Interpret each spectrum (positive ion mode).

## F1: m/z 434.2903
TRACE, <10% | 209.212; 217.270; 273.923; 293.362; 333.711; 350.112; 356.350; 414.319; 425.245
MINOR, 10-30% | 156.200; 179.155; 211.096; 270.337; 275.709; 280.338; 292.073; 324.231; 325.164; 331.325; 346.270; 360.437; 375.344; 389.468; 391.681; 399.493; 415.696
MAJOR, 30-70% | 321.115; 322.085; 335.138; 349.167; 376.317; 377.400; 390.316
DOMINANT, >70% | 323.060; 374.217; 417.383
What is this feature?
Tentative composition C25H40NO5+. A better scan would help confirm this. Much of the strong signal is not assigned to this ion. Retention time: 5404 s.

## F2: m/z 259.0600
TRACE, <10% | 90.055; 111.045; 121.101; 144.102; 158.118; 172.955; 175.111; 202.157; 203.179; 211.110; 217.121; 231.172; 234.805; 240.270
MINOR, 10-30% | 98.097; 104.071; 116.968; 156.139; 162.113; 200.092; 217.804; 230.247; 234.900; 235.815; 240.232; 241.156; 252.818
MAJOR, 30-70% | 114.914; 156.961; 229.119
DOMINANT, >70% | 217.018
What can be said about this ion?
Small ions: 111.045 C6H7O2+, 104.071 C4H10NO2+, 98.097 C6H12N+, 90.055 C3H8NO2+. Retention time: 5156 s.

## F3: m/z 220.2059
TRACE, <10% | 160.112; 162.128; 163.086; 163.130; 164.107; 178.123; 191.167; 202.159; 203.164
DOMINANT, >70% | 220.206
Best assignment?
Tentative composition C15H26N+. Retention time: 5353 s.

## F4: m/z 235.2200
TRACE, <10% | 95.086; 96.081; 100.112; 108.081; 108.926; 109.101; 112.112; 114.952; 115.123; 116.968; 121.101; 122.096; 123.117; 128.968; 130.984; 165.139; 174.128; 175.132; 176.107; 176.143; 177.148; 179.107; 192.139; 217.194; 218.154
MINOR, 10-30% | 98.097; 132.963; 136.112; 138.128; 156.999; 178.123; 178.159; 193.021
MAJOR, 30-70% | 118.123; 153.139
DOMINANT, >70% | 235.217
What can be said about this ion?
Unassigned. Retention time: 5122 s.

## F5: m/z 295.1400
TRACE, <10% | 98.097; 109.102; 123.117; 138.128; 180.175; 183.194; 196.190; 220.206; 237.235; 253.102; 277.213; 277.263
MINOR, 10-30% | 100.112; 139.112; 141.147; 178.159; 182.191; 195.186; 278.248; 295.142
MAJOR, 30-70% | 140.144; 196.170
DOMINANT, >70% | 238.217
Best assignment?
Small ions: 140.144 C9H18N+, 139.112 C9H15O+, 138.128 C9H16N+, 100.112 C6H14N+, 98.097 C6H12N+. Retention time: 5225 s.

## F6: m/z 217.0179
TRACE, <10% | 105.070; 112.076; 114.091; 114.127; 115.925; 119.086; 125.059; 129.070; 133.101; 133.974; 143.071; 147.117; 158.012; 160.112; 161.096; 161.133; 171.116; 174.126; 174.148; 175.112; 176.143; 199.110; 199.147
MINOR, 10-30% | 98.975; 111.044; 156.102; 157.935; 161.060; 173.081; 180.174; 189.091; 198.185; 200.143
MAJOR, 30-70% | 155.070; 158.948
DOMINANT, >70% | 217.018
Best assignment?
No annotation. Retention time: 5133 s.

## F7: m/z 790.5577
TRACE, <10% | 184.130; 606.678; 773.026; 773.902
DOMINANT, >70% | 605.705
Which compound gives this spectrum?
Ion formula C42H81NO10P+; adduct and structure open. A better scan would help confirm this. Much of the strong signal is not assigned to this ion. Retention time: 5228 s.

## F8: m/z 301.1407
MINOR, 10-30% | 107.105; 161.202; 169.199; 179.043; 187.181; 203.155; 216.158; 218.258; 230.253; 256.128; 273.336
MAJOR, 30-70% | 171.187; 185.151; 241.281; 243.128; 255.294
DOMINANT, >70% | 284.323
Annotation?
Tentative composition C16H22NaO4+. Another ion of the same compound would help confirm this. Retention time: 5381 s.

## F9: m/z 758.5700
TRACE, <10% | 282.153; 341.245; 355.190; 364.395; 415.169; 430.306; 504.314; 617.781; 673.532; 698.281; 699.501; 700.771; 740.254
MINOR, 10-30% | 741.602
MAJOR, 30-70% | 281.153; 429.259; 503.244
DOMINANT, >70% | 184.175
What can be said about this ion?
Tentative composition C42H81NO8P+. A better scan would help confirm this. Much of the strong signal is not assigned to this ion. Retention time: 5135 s.

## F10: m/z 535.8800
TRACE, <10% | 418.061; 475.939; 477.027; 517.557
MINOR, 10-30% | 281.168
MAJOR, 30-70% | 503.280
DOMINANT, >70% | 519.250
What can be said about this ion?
Reads as siloxane background ion. A better scan would help confirm this. Confidence 0.93. Retention time: 5352 s.

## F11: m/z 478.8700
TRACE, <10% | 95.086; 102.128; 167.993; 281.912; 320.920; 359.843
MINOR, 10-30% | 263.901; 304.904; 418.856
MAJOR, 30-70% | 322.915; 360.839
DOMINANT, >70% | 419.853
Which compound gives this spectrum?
Reads as inorganic or metal-containing ion. Confidence 0.80. Retention time: 5106 s.

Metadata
Sample origin: Homo sapiens
Instrument: LTQ Orbitrap Velos
Study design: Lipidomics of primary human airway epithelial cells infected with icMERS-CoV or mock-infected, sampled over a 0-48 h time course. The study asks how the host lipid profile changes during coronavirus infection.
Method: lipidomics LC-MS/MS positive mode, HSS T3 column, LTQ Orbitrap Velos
Time: 12 h
Material: primary human airway epithelial cells
Treatment: icMERS-CoV infection
Title: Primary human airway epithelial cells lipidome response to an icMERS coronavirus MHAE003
